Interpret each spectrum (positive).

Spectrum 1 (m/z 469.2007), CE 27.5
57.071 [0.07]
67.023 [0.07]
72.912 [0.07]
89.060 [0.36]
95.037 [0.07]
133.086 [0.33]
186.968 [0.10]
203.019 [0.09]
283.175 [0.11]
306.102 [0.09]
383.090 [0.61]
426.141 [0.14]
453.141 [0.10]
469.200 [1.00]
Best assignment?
Fragments with one fitting formula: 133.086 C6H13O3+, 89.060 C4H9O2+.

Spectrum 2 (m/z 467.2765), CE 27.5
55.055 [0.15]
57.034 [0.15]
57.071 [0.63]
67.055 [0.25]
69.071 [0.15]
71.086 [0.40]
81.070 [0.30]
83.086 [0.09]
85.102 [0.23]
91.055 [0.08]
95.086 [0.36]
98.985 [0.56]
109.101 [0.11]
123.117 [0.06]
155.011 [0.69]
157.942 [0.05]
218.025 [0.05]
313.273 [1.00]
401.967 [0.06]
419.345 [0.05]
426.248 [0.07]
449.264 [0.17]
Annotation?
Fragment formulas: 313.273 C19H37O3+, 155.011 C3H8O5P+, 57.071 C4H9+. Tentative composition C22H44O8P+. Estimated probability 0.68.

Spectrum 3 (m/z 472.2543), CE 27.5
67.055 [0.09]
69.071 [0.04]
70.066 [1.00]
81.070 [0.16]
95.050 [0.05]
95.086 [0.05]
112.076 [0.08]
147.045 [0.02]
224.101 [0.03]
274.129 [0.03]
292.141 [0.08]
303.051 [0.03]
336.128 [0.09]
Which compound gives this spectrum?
Fragments with one fitting formula: 112.076 C6H10NO+, 81.070 C6H9+.

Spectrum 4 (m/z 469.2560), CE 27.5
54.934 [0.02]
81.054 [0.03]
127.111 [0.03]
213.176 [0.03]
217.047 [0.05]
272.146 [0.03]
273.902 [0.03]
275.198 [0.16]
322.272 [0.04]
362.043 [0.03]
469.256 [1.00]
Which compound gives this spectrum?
Tentative composition C26H38NaO6+.

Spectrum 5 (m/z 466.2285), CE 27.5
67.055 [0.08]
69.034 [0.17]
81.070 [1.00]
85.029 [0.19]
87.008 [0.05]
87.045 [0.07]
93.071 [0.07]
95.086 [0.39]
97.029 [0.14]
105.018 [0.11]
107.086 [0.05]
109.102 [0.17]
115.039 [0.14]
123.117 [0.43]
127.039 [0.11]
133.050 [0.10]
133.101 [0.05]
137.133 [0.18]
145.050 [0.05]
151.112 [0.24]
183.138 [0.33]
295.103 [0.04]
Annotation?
Tentative formulas, best first: C20H36NO11+, score 0.88. The first would be C20H32O11 as [M+NH4]+. If C20H36NO11+: main product ions: 123.117 C9H15+, 95.086 C7H11+, 81.070 C6H9+. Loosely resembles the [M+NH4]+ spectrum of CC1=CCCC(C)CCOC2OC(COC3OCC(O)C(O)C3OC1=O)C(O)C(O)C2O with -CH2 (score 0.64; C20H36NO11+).

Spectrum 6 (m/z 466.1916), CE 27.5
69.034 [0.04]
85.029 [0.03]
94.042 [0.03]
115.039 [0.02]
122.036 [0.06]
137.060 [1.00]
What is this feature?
[M+NH4]+ of C19H28O12; a weak lead is COc1cc(CO)ccc1OC1OC(COC2OCC(O)(CO)C2O)C(O)C(O)C1O or something close to it. Estimated probability 0.50.

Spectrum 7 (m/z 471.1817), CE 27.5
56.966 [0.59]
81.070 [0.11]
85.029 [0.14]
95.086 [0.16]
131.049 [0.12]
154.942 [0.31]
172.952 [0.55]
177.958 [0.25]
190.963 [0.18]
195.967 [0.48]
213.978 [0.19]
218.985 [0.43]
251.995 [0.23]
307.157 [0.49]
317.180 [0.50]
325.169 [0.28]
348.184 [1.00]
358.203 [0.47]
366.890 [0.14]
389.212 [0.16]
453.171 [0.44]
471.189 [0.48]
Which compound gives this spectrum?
Mass differences fit H2O to 453.171. Fragments with one fitting formula: 95.086 C7H11+, 81.070 C6H9+.

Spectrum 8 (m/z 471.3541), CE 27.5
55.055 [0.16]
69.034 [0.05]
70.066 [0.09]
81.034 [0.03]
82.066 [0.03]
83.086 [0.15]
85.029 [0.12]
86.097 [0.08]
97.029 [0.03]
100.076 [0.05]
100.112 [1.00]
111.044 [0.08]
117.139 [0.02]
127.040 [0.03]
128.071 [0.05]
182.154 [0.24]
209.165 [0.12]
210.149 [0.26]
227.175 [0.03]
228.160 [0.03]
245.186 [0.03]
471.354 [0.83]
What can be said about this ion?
Tentatively NCCCCCCNC(=O)CCCCC(=O)NCCCCCCNC(=O)CCCCC(=O)O (C24H46N4O5, [M+H]+). Estimated probability 0.62.
Chance of each structure for C24H46N4O5 [M+H]+: NCCCCCCNC(=O)CCCCC(=O)NCCCCCCNC(=O)CCCCC(=O)O, p=62%; something else, p=38%

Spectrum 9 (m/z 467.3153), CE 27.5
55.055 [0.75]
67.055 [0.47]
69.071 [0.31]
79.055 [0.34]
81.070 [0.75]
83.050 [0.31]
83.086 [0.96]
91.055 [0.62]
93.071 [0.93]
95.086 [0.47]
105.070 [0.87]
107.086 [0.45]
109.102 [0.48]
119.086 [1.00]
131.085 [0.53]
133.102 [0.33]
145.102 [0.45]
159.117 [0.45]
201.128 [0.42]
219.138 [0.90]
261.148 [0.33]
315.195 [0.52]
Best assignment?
Main product ions: 119.086 C9H11+, 83.086 C6H11+. Tentative composition C30H43O4+. Estimated probability 0.86.

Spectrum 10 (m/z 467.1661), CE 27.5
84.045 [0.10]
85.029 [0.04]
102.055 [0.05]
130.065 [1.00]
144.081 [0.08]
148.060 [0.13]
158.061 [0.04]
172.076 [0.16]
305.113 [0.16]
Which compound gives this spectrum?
Mass differences fit C6H10O5 to 305.113. Assigned ions: 305.113 C15H17N2O5+, 130.065 C9H8N+. [M+H]+ of C21H26N2O10; a weak lead is COC(=O)CC(NC(=O)Cc1cn(C2OC(CO)C(O)C(O)C2O)c2ccccc12)C(=O)O or something close to it. Class: Nucleoside and nucleotide analogues. Estimated probability 0.52.
Chance of each structure for C21H26N2O10 [M+H]+: COC(=O)CC(NC(=O)Cc1cn(C2OC(CO)C(O)C(O)C2O)c2ccccc12)C(=O)O, p=14%; COC(=O)C(CC(=O)O)NC(=O)Cc1cn(C2OC(CO)C(O)C(O)C2O)c2ccccc12, p=5%; something else, p=81%

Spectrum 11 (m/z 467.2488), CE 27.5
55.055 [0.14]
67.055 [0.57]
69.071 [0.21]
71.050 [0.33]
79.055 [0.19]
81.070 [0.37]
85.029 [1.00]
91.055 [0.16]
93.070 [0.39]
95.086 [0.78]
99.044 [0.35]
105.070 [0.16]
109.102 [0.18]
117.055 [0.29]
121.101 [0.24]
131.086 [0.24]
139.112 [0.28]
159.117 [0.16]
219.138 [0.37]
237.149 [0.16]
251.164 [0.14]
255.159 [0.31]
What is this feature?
Main product ions: 95.086 C7H11+, 85.029 C4H5O2+, 67.055 C5H7+. Ion C21H39O11+, likely [M+H]+ of C21H38O11; structure open. Estimated probability 0.89.

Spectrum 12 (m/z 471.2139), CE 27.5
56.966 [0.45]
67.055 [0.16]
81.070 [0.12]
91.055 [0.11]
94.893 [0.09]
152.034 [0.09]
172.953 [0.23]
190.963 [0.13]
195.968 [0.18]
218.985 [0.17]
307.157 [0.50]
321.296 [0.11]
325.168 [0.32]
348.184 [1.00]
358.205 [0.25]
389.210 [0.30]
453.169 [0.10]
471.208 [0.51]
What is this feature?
Fragments with one fitting formula: 91.055 C7H7+, 81.070 C6H9+.

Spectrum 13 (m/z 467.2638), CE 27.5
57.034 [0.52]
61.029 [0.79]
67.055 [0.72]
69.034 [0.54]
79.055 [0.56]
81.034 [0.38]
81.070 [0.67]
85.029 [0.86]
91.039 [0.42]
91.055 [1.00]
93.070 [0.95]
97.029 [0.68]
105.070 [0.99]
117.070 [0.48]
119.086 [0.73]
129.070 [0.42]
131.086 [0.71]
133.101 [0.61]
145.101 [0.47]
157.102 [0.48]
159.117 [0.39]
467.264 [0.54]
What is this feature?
Assigned ions: 105.070 C8H9+, 91.055 C7H7+. Probably MGMG 16:4, C25H40O9, as [M+H-H2O]+. Estimated probability 0.75.

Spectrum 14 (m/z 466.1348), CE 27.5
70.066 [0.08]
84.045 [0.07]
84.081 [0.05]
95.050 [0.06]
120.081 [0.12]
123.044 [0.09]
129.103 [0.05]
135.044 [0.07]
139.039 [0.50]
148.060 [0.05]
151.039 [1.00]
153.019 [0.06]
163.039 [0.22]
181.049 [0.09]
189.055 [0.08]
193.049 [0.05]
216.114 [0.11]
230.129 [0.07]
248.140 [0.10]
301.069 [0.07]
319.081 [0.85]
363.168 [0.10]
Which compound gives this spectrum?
Peaks explained: 319.081 C16H15O7+, 151.039 C8H7O3+. Tentative composition C21H24NO11+. Estimated probability 0.83.

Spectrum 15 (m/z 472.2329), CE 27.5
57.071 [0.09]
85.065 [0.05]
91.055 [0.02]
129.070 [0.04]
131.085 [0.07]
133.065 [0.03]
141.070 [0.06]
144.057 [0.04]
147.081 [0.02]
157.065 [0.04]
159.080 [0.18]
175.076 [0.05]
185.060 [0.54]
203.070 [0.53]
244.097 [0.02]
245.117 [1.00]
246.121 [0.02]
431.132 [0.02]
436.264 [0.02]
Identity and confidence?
Main product ions: 245.117 C15H17O3+, 185.060 C12H9O2+. Ion C26H34NO7+, likely [M+NH4]+ of C26H30O7; structure open. Estimated probability 0.78.

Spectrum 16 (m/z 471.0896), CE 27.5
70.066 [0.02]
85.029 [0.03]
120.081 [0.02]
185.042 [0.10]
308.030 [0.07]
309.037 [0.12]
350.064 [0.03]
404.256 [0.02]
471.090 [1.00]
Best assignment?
Mass differences fit C6H10O5 to 309.037. Fragments with one fitting formula: 120.081 C8H10N+.

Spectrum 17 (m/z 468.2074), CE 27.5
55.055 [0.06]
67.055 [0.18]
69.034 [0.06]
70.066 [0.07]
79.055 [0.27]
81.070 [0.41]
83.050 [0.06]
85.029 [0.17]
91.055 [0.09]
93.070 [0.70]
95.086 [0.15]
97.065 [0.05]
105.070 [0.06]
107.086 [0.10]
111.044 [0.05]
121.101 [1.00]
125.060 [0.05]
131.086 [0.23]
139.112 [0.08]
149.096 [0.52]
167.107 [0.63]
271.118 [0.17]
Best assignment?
Fragment formulas: 167.107 C10H15O2+, 149.096 C10H13O+, 121.101 C9H13+, 93.070 C7H9+, 81.070 C6H9+, 79.055 C6H7+. Ion C19H34NO12+, likely [M+NH4]+ of C19H30O12; structure open. Estimated probability 0.80.

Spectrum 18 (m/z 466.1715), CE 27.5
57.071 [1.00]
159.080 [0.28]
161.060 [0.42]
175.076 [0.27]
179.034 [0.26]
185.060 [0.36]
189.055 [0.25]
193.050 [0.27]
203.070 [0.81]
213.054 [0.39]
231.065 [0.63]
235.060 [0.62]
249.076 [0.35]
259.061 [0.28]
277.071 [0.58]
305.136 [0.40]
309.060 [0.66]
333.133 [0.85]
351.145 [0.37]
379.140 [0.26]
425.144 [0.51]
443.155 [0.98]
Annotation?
Unassigned.

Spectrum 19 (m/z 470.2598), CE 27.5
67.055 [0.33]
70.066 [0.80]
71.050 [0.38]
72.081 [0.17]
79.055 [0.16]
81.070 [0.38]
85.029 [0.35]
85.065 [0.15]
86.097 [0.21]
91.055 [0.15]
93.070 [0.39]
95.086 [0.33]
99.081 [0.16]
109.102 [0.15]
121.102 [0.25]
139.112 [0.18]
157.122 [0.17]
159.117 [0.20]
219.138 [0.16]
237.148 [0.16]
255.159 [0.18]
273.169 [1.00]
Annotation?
Fragments: 273.169 C14H25O5+, 93.070 C7H9+, 70.066 C4H8N+. Tentative composition C20H40NO11+. Estimated probability 0.88.

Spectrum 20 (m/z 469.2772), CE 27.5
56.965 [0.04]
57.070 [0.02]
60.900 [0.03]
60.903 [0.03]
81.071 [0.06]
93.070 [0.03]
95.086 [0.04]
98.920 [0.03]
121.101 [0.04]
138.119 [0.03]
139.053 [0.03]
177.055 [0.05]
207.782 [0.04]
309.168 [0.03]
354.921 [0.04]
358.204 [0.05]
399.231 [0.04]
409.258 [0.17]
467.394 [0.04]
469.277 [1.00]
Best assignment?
Fragments with one fitting formula: 121.101 C9H13+, 95.086 C7H11+, 93.070 C7H9+, 57.070 C4H9+.

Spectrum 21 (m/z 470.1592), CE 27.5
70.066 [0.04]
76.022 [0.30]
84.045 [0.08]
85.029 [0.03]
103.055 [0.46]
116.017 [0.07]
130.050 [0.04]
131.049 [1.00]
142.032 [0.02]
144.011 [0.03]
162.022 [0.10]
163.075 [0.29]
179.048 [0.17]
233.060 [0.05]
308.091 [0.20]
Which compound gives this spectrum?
Peaks explained: 131.049 C9H7O+, 103.055 C8H7+, 76.022 C2H6NS+. Tentative composition C20H28N3O8S+. Estimated probability 0.51.

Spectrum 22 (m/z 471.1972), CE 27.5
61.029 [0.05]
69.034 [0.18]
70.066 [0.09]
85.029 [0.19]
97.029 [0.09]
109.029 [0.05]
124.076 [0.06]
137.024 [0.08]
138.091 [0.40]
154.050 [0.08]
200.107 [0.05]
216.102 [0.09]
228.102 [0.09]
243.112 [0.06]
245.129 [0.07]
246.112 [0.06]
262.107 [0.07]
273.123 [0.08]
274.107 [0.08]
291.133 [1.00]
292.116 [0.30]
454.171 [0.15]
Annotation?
Mass differences fit NH3 to 454.171, C6H12O6 to 291.133. Peaks explained: 291.133 C15H19N2O4+, 138.091 C8H12NO+, 85.029 C4H5O2+, 69.034 C4H5O+. Tentative composition C21H31N2O10+. Estimated probability 0.78.

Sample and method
Organism listed for the study: Ginkgo biloba
Mass spectrometer: Q Exactive
Dataset: Reference metabolome of Ginkgo biloba, several tissues, redundant spectra removed
